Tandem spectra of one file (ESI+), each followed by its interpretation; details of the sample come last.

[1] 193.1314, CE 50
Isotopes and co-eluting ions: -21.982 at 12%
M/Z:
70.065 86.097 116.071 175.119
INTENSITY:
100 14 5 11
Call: Ion formula probably C9H18N2NaO+. This ion alone may not settle the call. (p = 0.59). RT = 569 s.
Fragment ions: 70.065 C4H8N+; 86.097 C5H12N+

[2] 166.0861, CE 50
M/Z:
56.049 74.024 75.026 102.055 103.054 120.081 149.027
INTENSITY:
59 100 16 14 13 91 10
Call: [M+H]+ of C9H11NO2, probably Phenylalanine, NC(Cc1ccccc1)C(=O)O. Class: Carboxylic acids and derivatives. (p = 0.85) The spectrum may be mixed. RT = 565 s.
Fragment ions: 56.049 C3H6N+; 74.024 C2H4NO2+ (C7H8 lost); 102.055 C4H8NO2+ (C5H4 lost); 103.054 C8H7+ (CH5NO2 lost); 120.081 C8H10N+ phenylalanine immonium
Ranked candidates for C9H11NO2 [M+H]+: Phenylalanine, NC(Cc1ccccc1)C(=O)O: 85%; other: 15%

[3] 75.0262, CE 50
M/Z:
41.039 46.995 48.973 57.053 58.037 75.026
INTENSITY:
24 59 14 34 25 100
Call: C3H7S+; most likely C3H6S as [M+H]+. No structure assigned. This scan alone may not settle the call. (p = 0.71). RT = 569 s.
Fragment ions: 41.039 C3H5+ (H2S lost); 46.995 CH3S+ (C2H4 lost); 75.026 precursor
Ranked candidates for C3H6S [M+H]+: Allyl mercaptan, C=CCS: 26%; Thietane, C1CSC1: 4%; other: 70%

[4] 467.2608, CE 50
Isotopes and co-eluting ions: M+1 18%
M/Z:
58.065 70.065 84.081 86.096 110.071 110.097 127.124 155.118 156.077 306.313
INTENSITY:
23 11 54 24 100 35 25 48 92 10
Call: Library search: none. Ranked ion formulas (unconfirmed): C21H35N6O6+ (66% of fragment height). If right, neutral C21H34N6O6, [M+H]+. If C21H35N6O6+: peaks explained: 156.077 C6H10N3O2+, 155.118 C8H15N2O+, 127.124 C7H15N2+, 110.097 C7H12N+, 110.071 C5H8N3+, 86.096 C5H12N+, 84.081 C5H10N+, 70.065 C4H8N+, 58.065 C3H8N+. RT = 568 s

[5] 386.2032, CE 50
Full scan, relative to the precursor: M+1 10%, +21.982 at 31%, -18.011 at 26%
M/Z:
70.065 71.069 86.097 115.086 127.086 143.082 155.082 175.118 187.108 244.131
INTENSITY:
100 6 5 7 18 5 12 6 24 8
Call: C16H28N5O6+; most likely C16H27N5O6 as [M+H]+. No structure assigned. Class: Polypeptides. (p = 0.85). RT = 567 s.
Fragment ions: 70.065 C4H8N+; 86.097 C5H12N+; 115.086 C5H11N2O+; 127.086 C6H11N2O+; 143.082 C6H11N2O2+; 155.082 C7H11N2O2+; 175.118 C6H15N4O2+; 187.108 C8H15N2O3+
Ranked candidates for C16H27N5O6 [M+H]+: CC(N)C(=O)NC(C)C(=O)NCC(=O)N1CCCC1C(=O)NC(C)C(=O)O (in silico): 17%; other: 83%

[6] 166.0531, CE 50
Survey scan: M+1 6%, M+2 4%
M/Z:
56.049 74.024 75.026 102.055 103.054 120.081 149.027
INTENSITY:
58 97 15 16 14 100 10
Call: [M+H]+ of C5H11NO3S, probably Methionine sulfoxide, C[S+]([O-])CCC(N)C(=O)O. (p = 0.87). RT = 564 s.
Fragment ions: 56.049 C3H6N+; 74.024 C2H4NO2+ (C3H8OS lost); 102.055 C4H8NO2+ from *CCC(N)C(=O)O; 149.027 C5H9O3S+ (NH3 lost)
Ranked candidates for C5H11NO3S [M+H]+: Methionine sulfoxide, C[S+]([O-])CCC(N)C(=O)O: 87%; other: 13%

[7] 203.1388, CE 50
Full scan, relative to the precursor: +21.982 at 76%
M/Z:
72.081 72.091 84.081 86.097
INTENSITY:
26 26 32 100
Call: C9H19N2O3+; most likely C9H18N2O3 as [M+H]+. No structure assigned. (p = 0.83). RT = 564 s.
Fragment ions: 72.081 C4H10N+; 84.081 C5H10N+; 86.097 C5H12N+
Ranked candidates for C9H18N2O3 [M+H]+: Leu-ala, CC(C)CC(N)C(=O)NC(C)C(=O)O: 25%; other: 75%

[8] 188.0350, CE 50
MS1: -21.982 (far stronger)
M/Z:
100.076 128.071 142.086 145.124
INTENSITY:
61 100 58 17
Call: The ion is C5H11NNaO3S+. This ion alone may not settle the call. Some main peaks are unassigned, so the spectrum may be mixed. RT = 568 s

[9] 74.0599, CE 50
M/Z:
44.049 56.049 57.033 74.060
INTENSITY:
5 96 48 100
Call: C3H8NO+; most likely C3H7NO as [M+H]+. No structure assigned. (p = 0.91). RT = 567 s.
Fragment ions: 44.049 C2H6N+ (CH2O lost); 56.049 C3H6N+ (H2O lost); 57.033 C3H5O+ (NH3 lost); 74.060 precursor
Ranked candidates for C3H7NO [M+H]+: Aminoacetone, CC(=O)CN: 16%; Propanamide, CCC(N)=O: 4%; other: 80%

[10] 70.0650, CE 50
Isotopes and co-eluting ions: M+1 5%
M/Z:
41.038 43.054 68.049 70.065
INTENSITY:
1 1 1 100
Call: The ion is C4H8N+. (p = 0.99). RT = 569 s.
Fragment ions: 41.038 C3H5+ (CH3N lost); 43.054 C3H7+ (HCN lost); 70.065 precursor

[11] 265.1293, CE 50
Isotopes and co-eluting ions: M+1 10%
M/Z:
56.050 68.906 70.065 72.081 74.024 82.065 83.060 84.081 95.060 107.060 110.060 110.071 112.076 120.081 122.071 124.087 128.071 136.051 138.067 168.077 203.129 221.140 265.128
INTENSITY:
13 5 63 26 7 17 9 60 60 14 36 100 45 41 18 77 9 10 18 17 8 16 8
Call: Ion formula probably C12H17N4O3+. (p = 0.76). RT = 567 s.
Fragment ions: 56.050 C3H6N+; 70.065 C4H8N+; 72.081 C4H10N+; 74.024 C2H4NO2+; 82.065 C5H8N+; 83.060 C4H7N2+; 84.081 C5H10N+; 95.060 C5H7N2+; 107.060 C6H7N2+; 110.060 C6H8NO+; 110.071 C5H8N3+; 112.076 C6H10NO+; 120.081 C8H10N+; 122.071 C6H8N3+; 124.087 C6H10N3+; 128.071 C6H10NO2+; 136.051 C6H6N3O+; 138.067 C6H8N3O+; 168.077 C7H10N3O2+ (C5H7NO lost); 203.129 C11H15N4+ (CH2O3 lost); 265.128 precursor

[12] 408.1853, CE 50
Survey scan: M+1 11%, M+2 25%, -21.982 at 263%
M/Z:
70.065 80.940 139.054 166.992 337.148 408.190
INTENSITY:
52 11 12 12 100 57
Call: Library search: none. No confident formula. By mass alone: 139.054 C11H7+, 70.065 C4H8N+. RT = 567 s

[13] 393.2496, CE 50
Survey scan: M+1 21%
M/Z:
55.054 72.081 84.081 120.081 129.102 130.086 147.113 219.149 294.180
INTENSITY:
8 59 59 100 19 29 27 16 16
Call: [M+H]+ of C20H32N4O4; a weak lead is valylphenylalanyllysine, CC(C)C(N)C(=O)NC(Cc1ccccc1)C(=O)NC(CCCCN)C(=O)O or something close to it. Class: Polypeptides. (p = 0.69). RT = 566 s.
Fragment ions: 55.054 C4H7+; 72.081 C4H10N+; 84.081 C5H10N+; 120.081 C8H10N+; 129.102 C6H13N2O+; 130.086 C6H12NO2+; 147.113 C6H15N2O2+; 219.149 C13H19N2O+; 294.180 C15H24N3O3+ (C5H9NO lost)
Ranked candidates for C20H32N4O4 [M+H]+: valylphenylalanyllysine, CC(C)C(N)C(=O)NC(Cc1ccccc1)C(=O)NC(CCCCN)C(=O)O: 69%; other: 31%

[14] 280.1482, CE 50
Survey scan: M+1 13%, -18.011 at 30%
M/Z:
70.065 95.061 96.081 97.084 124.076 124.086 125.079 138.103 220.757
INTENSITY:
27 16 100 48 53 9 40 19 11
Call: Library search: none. No confident formula. By mass alone: 138.103 C7H12N3+, 124.076 C7H10NO+, 96.081 C6H10N+, 70.065 C4H8N+. RT = 568 s

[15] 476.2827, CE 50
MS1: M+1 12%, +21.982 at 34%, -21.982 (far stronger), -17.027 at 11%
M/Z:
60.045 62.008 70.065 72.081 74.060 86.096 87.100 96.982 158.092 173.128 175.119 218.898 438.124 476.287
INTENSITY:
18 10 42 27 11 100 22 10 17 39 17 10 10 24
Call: C19H38N7O7+; most likely C19H37N7O7 as [M+H]+. No structure assigned. (p = 0.90). RT = 570 s.
Fragment ions: 60.045 C2H6NO+; 70.065 C4H8N+; 72.081 C4H10N+; 74.060 C3H8NO+; 86.096 C5H12N+; 158.092 C6H12N3O2+; 173.128 C8H17N2O2+; 175.119 C6H15N4O2+; 476.287 precursor

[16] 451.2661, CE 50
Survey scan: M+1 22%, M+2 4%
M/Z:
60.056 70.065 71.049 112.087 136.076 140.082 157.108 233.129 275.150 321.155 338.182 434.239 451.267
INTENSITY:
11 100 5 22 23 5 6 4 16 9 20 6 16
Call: [M+H]+ of C21H34N6O5; a weak lead is Arg-Tyr-Ile, CCC(C)C(NC(=O)C(Cc1ccc(O)cc1)NC(=O)C(N)CCCN=C(N)N)C(=O)O or something close to it. (p = 0.52). RT = 568 s.
Fragment ions: 70.065 C4H8N+; 71.049 C4H7O+; 112.087 C5H10N3+; 136.076 C8H10NO+; 140.082 C6H10N3O+; 157.108 C6H13N4O+; 233.129 C13H17N2O2+; 275.150 C14H19N4O2+; 321.155 C15H21N4O4+; 338.182 C15H24N5O4+; 434.239 C21H32N5O5+ (NH3 lost); 451.267 precursor

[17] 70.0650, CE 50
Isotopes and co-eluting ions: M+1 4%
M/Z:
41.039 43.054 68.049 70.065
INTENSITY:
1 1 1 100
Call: The ion is C4H8N+. (p = 0.99). RT = 564 s.
Fragment ions: 41.039 C3H5+ (CH3N lost); 43.054 C3H7+ (HCN lost); 70.065 precursor

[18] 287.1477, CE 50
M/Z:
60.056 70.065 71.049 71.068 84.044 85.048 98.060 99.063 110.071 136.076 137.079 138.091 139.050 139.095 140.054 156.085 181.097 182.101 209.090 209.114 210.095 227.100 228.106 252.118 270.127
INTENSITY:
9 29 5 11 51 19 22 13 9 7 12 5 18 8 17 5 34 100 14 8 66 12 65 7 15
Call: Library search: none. No confident formula. By mass alone: 139.050 C6H7N2O2+, 138.091 C8H12NO+, 136.076 C8H10NO+, 110.071 C5H8N3+, 98.060 C5H8NO+, 84.044 C4H6NO+, 70.065 C4H8N+. The spectrum may be mixed. RT = 566 s

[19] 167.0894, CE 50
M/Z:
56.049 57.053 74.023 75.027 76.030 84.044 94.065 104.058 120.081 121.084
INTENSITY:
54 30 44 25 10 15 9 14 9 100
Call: The ion is C9H12NO2+. The selected precursor is its M+1 isotope peak. The spectrum may be mixed. RT = 568 s

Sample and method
Species: Escherichia coli
Instrument: Thermo Orbitrap Exploris 240
Time: 4 h
Dose: 4x MIC
Material: culture supernatant
Strain: clinical isolate
Data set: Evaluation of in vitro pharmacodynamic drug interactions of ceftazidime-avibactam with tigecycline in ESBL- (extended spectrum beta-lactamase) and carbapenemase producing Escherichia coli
